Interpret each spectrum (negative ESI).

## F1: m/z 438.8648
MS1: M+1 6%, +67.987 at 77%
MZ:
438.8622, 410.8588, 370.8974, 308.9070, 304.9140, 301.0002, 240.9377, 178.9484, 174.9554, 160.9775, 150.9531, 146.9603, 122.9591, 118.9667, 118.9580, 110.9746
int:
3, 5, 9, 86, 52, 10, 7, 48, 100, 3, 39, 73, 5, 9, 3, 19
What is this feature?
Likely inorganic or metal-containing ion. Estimated probability 0.80. RT 11.7 min. Energy setting: 40.

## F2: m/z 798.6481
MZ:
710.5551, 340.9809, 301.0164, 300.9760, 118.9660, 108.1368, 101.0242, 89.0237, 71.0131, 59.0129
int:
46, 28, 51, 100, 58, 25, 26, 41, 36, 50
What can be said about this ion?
No annotation. The spectrum may be mixed. RT 11.7 min. Energy setting: 40.

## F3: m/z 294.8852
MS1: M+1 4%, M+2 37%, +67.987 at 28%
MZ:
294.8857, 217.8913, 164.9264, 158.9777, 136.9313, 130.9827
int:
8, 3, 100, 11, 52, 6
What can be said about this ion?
Likely inorganic or metal-containing ion. Estimated probability 0.80. RT 11.7 min. Energy setting: 40.

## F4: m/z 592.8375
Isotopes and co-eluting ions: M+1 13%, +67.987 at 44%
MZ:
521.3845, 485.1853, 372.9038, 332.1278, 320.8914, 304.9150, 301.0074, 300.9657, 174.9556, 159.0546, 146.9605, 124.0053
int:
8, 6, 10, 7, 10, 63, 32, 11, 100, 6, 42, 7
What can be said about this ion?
Likely inorganic or metal-containing ion. Estimated probability 0.80. RT 11.7 min. Energy setting: 40.

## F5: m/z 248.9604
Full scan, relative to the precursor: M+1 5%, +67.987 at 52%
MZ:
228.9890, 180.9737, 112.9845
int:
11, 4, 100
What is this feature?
Reads as salt cluster ion (C4O4F6Na-). Estimated probability 0.97. RT 11.7 min. Energy setting: 40.

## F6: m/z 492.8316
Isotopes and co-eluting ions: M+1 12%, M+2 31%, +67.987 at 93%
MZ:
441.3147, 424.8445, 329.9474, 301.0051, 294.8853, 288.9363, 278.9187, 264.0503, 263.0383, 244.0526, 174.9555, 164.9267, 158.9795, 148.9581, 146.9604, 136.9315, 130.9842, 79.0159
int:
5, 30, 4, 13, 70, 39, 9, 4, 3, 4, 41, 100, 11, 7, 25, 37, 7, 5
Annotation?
Likely inorganic or metal-containing ion. Estimated probability 0.80. RT 11.7 min. Energy setting: 40.

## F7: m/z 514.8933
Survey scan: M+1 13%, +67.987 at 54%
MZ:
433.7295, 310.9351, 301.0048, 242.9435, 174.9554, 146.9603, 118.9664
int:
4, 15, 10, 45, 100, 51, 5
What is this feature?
Likely inorganic or metal-containing ion. A better scan would help confirm this. Estimated probability 0.78. RT 11.7 min. Energy setting: 40.

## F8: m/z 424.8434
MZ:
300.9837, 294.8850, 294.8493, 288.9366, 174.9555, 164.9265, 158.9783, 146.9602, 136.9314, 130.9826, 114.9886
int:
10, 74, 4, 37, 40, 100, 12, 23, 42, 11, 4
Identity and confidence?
Likely inorganic or metal-containing ion. Estimated probability 0.80. The spectrum may be mixed. RT 11.7 min. Energy setting: 40.

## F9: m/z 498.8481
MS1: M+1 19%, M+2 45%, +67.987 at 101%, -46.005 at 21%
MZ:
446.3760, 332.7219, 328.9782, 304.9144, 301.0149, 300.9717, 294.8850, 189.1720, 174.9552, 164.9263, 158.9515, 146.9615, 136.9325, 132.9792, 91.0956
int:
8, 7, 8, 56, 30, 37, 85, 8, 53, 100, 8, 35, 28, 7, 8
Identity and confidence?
Likely inorganic or metal-containing ion. Estimated probability 0.80. RT 11.7 min. Energy setting: 40.

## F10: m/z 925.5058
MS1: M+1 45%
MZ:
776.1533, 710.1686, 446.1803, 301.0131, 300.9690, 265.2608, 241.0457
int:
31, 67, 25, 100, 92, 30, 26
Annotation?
Tentative composition C46H79NaO15P-. This ion alone may not settle the call. RT 11.7 min. Energy setting: 40.

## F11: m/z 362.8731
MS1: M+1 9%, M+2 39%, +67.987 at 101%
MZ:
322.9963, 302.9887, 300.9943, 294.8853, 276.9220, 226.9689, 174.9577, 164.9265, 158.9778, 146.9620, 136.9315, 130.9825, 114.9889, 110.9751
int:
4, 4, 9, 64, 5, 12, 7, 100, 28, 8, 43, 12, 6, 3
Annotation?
Likely inorganic or metal-containing ion. Estimated probability 0.80. RT 11.7 min. Energy setting: 40.

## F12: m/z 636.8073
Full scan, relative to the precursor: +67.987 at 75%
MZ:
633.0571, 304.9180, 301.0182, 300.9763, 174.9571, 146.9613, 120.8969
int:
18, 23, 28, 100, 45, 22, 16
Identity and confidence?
Likely inorganic or metal-containing ion. Estimated probability 0.80. RT 11.7 min. Energy setting: 40.

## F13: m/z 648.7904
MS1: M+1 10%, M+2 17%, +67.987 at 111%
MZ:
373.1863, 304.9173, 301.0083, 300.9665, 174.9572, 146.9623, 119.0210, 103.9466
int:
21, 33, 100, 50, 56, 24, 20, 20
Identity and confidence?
Likely inorganic or metal-containing ion. Estimated probability 0.80. RT 11.7 min. Energy setting: 40.

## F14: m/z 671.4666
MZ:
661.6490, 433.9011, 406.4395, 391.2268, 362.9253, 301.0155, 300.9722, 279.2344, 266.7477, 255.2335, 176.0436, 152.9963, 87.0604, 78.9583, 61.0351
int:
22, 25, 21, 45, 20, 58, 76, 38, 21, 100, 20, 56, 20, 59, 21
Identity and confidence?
Ion formula C37H68O8P-; adduct and structure open. The spectrum may be mixed. RT 11.7 min. Energy setting: 40.

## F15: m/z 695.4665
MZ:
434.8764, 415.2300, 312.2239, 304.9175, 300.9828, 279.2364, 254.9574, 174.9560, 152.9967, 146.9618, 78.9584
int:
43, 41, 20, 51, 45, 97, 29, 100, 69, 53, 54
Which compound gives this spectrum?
Ion formula C39H68O8P-; adduct and structure open. Much of the strong signal is not assigned to this ion. The spectrum may be mixed. RT 11.7 min. Energy setting: 40.

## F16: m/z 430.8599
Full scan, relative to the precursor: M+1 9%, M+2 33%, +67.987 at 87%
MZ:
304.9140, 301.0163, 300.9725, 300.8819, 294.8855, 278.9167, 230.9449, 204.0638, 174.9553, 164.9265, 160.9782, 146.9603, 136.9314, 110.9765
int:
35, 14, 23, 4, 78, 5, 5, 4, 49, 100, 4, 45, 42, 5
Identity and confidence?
Likely inorganic or metal-containing ion. Estimated probability 0.80. RT 11.7 min. Energy setting: 40.

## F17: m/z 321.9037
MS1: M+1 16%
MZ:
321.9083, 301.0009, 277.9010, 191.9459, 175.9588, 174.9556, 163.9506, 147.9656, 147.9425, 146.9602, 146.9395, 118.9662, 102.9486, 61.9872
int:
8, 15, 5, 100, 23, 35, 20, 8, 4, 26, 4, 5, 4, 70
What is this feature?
Likely inorganic or metal-containing ion. Estimated probability 0.80. RT 11.7 min. Energy setting: 40.

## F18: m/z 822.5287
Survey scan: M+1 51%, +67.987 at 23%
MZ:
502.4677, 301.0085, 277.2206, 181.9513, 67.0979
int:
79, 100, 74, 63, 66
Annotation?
Likely the lipid PC 36:6 (C44H76NO8P, [M+HCOO]-). RT 11.7 min. Energy setting: 40.

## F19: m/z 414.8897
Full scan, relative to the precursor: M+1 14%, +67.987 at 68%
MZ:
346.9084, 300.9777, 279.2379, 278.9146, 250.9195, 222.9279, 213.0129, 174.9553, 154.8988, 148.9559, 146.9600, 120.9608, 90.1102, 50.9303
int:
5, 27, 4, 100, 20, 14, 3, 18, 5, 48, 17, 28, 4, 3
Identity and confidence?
Likely inorganic or metal-containing ion. Estimated probability 0.80. RT 11.7 min. Energy setting: 40.

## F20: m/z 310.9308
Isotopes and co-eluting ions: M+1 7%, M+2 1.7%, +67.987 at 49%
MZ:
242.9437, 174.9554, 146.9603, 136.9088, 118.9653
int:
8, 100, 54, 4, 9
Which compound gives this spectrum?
Likely inorganic or metal-containing ion. Estimated probability 0.80. RT 11.7 min. Energy setting: 40.

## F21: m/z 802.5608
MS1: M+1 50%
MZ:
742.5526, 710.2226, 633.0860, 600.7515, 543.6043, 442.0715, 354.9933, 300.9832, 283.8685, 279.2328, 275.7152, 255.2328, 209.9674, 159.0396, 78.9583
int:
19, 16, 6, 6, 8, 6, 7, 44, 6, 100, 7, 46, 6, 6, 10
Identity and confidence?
Ion formula C43H81NO10P-; adduct and structure open. A better scan would help confirm this. RT 11.7 min. Energy setting: 40.

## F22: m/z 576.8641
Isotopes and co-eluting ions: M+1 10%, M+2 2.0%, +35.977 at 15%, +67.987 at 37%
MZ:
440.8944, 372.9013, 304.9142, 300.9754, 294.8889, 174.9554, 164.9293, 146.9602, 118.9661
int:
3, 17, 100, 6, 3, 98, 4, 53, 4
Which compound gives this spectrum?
Likely inorganic or metal-containing ion. Estimated probability 0.80. RT 11.8 min. Energy setting: 40.

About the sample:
Organism: Triticum aestivum
MS platform: Thermo Q Exactive HF-X Orbitrap
Method: negative polarity, C18
Material: grain
Extract: 80% methanol
Strain: Zhengmai 7698
Sample: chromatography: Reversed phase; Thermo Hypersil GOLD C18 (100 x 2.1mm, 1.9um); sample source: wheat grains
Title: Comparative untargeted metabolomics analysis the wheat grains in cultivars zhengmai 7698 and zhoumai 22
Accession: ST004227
